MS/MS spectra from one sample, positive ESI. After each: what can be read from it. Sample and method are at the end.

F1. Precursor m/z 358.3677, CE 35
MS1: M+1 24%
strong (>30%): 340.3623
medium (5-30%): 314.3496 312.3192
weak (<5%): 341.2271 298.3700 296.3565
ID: Ion formula C22H48NO2+; adduct and structure open. Observed at 64.9 min.

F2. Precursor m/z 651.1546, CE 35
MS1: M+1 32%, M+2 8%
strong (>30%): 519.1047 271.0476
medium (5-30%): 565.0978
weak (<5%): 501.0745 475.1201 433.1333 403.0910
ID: Ranked ion formulas (unconfirmed): C23H32N4O16P+ 0.11. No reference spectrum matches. Observed at 65.1 min.

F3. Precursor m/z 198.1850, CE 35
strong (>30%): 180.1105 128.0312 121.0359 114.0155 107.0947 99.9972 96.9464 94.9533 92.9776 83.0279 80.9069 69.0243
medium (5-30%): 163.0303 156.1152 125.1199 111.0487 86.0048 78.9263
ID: Tentative composition C12H24NO+. Some main peaks are unassigned, so the spectrum may be mixed. Observed at 64.9 min.

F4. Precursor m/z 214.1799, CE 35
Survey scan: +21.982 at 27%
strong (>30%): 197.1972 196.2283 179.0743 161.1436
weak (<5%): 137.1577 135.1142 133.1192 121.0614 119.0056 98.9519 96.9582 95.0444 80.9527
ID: Tentative composition C12H24NO2+. This scan alone may not settle the call. Some main peaks are unassigned, so the spectrum may be mixed. Observed at 64.9 min.

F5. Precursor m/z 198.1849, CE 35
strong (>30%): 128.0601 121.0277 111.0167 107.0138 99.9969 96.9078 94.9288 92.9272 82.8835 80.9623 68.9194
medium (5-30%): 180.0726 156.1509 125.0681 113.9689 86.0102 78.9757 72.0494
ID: Tentative composition C12H24NO+. This scan alone may not settle the call. Some main peaks are unassigned, so the spectrum may be mixed. The spectrum may be mixed. Observed at 66.0 min.

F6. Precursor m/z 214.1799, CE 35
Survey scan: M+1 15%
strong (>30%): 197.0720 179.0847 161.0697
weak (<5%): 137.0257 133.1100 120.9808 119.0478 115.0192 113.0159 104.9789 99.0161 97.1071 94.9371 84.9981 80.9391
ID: Tentative composition C12H24NO2+. This scan alone may not settle the call. Some main peaks are unassigned, so the spectrum may be mixed. Observed at 65.2 min.

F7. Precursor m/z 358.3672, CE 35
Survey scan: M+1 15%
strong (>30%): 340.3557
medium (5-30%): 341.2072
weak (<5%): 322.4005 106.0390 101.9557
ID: Tentative composition C22H48NO2+. This scan alone may not settle the call. Observed at 65.6 min.

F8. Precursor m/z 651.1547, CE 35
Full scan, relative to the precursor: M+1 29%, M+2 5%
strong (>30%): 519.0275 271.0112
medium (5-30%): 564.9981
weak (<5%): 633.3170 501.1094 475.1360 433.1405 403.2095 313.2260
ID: Ranked ion formulas (unconfirmed): C23H32N4O16P+ 0.09. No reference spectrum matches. Observed at 64.7 min.

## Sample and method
Listed for the study as a whole: Petroselinum crispum, blank sample
MS platform: LTQ-FT (Thermo Fisher Scientific)
Run details: cultivar: Paramount; treatment: greenhouse grown, 15N labeled; tissue: shoot; organism: Petroselinum crispum
Dataset: LC-MS analysis of parsley
Accession: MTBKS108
